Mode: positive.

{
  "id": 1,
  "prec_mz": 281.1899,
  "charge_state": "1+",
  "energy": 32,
  "ms2": [[81.070, 3, "C6H9+"], [145.101, 3, "C11H13+ loss of C9H12O"], [155.085, 5, "C12H11+ loss of C8H14O"], [157.101, 3, "C12H13+ loss of C8H12O"], [169.101, 8, "C13H13+ loss of C7H12O"], [171.117, 4, "C13H15+ loss of C7H10O"], [181.102, 5, "C14H13+ loss of C6H12O"], [183.117, 11, "C14H15+ loss of C6H10O"], [187.112, 3, "C13H15O+ loss of C7H10"], [195.117, 4, "C15H15+ loss of C5H10O"], [197.132, 5, "C15H17+ loss of C5H8O"], [199.112, 4, "C14H15O+ loss of C6H10"], [201.127, 6, "C14H17O+ loss of C6H8"], [207.117, 4, "C16H15+ loss of C4H10O"], [211.112, 5, "C15H15O+ loss of C5H10"], [221.131, 4], [225.124, 4], [245.153, 3], [253.200, 4], [263.178, 13], [267.091, 6], [281.190, 100, "C20H25O+ (precursor)"]]
}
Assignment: The ion is C20H25O+. Confidence 0.99. Elutes at 10.8 min.

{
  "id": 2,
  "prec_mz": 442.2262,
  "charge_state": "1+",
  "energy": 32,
  "ms2": [[81.069, 3], [84.081, 4, "C5H10N+"], [109.064, 3], [134.096, 4], [181.100, 3], [199.111, 5, "C14H15O+"], [202.053, 3], [214.051, 4], [215.061, 22, "C9H13NO3S+•"], [216.070, 11, "C9H14NO3S+"], [228.067, 5], [238.051, 3], [240.069, 24, "C11H14NO3S+"], [241.076, 4], [306.116, 5], [322.150, 5], [324.126, 71, "C16H22NO4S+ loss of C6H14O2"], [340.155, 3], [398.264, 3], [406.204, 11, "C22H32NO4S+ loss of 2 H2O"], [424.215, 100, "C22H34NO5S+ loss of H2O"], [442.226, 57, "C22H36NO6S+ (precursor)"]]
}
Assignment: The ion is C22H36NO6S+. This scan alone may not settle the call. Confidence 0.95. Elutes at 10.9 min.
Possible structures for C22H37NO7S [M+H-H2O]+ (probability): 0.15 CCCCCC(O)C=CC1C(O)CC(=O)C1CC=CCCCC(=O)NCCS(=O)(=O)O | 0.85 something else

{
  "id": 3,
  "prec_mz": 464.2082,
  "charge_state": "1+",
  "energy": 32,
  "ms2": [[81.070, 31, "C6H9+"], [84.081, 86, "C5H10N+"], [86.096, 20, "C5H12N+"], [129.067, 30], [130.087, 27, "C6H12NO2+"], [134.096, 27, "C9H12N+"], [148.004, 100, "C2H7NNaO3S+"], [155.083, 42], [222.149, 27, "C13H20NO2+"], [224.036, 38, "C8H11NNaO3S+"], [236.036, 33, "C9H11NNaO3S+"], [237.044, 66, "C9H12NNaO3S+•"], [238.054, 30, "C11H12NO3S+"], [364.119, 78, "C16H23NNaO5S+ loss of C6H12O"], [364.213, 27, "C20H30NO5+ loss of C2H5NaOS"], [418.297, 40], [419.308, 15], [432.278, 16], [445.279, 47], [446.292, 71], [454.798, 19], [455.289, 38]]
}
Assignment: Likely formula C22H35NO6S ([M+Na]+, ion C22H35NNaO6S+). This scan alone may not settle the call. Confidence 0.90. The spectrum may be mixed. Elutes at 10.9 min.

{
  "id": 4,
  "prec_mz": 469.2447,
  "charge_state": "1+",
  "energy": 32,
  "ms2": [[67.054, 8, "C5H7+"], [79.054, 11, "C6H7+"], [81.070, 16, "C6H9+"], [91.054, 8, "C7H7+"], [93.070, 17, "C7H9+"], [105.070, 10, "C8H9+"], [107.049, 6, "C7H7O+"], [107.086, 7, "C8H11+"], [117.070, 8, "C9H9+"], [131.086, 8, "C10H11+"], [133.065, 9, "C9H9O+"], [137.046, 27, "C5H5N4O+"], [153.041, 28, "C5H5N4O2+"], [159.080, 7, "C11H11O+"], [191.142, 8, "C13H19O+"], [203.143, 7, "C14H19O+"], [215.144, 17, "C15H19O+"], [275.201, 11, "C18H27O2+ loss of C7H6N4O3"], [281.190, 10, "C20H25O+ loss of C5H8N4O4"], [299.201, 28, "C20H27O2+ loss of C5H6N4O3"], [451.228, 8], [469.243, 100, "C25H33N4O5+ (precursor)"]]
}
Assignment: Best ion formula, uncertain: C25H33N4O5+. This ion alone may not settle the call. Confidence 0.74. Elutes at 10.9 min.

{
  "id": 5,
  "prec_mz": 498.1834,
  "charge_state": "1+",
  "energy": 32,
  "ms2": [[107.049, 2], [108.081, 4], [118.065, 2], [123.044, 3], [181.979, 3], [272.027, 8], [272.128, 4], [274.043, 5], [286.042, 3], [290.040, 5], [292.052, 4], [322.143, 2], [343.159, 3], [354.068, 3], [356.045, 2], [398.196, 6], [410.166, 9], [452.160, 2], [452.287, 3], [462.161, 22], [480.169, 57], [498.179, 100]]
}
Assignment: By mass alone: 123.044 C7H7O2+, 108.081 C7H10N+. Elutes at 10.9 min.

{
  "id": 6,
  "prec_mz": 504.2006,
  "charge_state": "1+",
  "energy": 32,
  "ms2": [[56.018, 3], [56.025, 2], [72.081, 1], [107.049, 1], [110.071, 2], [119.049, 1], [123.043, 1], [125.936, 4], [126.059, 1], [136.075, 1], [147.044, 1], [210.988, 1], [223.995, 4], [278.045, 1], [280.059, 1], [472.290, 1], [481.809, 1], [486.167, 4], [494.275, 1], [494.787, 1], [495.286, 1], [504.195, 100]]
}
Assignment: By mass alone: 110.071 C5H8N3+, 72.081 C4H10N+. Often a marker: 110.071 (histidine immonium); isomers are possible. Elutes at 10.9 min.

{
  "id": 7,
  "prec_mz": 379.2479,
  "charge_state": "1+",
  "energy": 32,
  "ms2": [[81.070, 30, "C6H9+"], [93.070, 19, "C7H9+"], [95.086, 29, "C7H11+"], [99.080, 14, "C6H11O+"], [105.071, 17, "C8H9+"], [119.086, 16, "C9H11+"], [121.101, 17, "C9H13+"], [131.086, 15, "C10H11+"], [133.101, 16, "C10H13+"], [137.096, 16, "C9H13O+"], [145.101, 15, "C11H13+"], [171.117, 14, "C13H15+"], [185.133, 15, "C14H17+ loss of C8H18O5"], [307.204, 15], [317.210, 15], [325.217, 43, "C22H29O2+ loss of 3 H2O"], [329.141, 20], [343.228, 61, "C22H31O3+ loss of 2 H2O"], [347.153, 80], [361.240, 34], [365.165, 100], [379.251, 17, "C22H35O5+ (precursor)"]]
}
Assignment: The ion is C22H35O5+. Confidence 0.96. Elutes at 11.0 min.

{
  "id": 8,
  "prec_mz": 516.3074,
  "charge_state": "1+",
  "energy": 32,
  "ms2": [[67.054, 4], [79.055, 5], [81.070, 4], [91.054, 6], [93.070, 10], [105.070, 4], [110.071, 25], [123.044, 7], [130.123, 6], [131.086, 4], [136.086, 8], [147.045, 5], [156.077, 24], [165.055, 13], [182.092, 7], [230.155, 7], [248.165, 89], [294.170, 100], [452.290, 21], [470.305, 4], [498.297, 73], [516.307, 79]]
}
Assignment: Ranked ion formulas (unconfirmed): C28H42N3O6+, score 0.88. Top candidate: [M+H]+ of C28H41N3O6. Assuming C28H42N3O6+: peaks explained: 498.297 C28H40N3O5+, 452.290 C27H38N3O3+, 294.170 C16H24NO4+, 248.165 C15H22NO2+, 230.155 C15H20NO+, 182.092 C8H12N3O2+, 165.055 C9H9O3+, 156.077 C6H10N3O2+, 147.045 C9H7O2+, 136.086 C7H10N3+, 131.086 C10H11+, 130.123 C7H16NO+, 123.044 C7H7O2+, 110.071 C5H8N3+, 105.070 C8H9+, 93.070 C7H9+, 91.054 C7H7+, 79.055 C6H7+. Precursor loses H2O to 498.297. The spectrum may be mixed. Elutes at 11.0 min.

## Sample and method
Sample origin: Homo sapiens
MS platform: Thermo Q Exactive HF-X Orbitrap
Birth outcome: Live birth
Material: seminal plasma
Clinical group: low semen quality
This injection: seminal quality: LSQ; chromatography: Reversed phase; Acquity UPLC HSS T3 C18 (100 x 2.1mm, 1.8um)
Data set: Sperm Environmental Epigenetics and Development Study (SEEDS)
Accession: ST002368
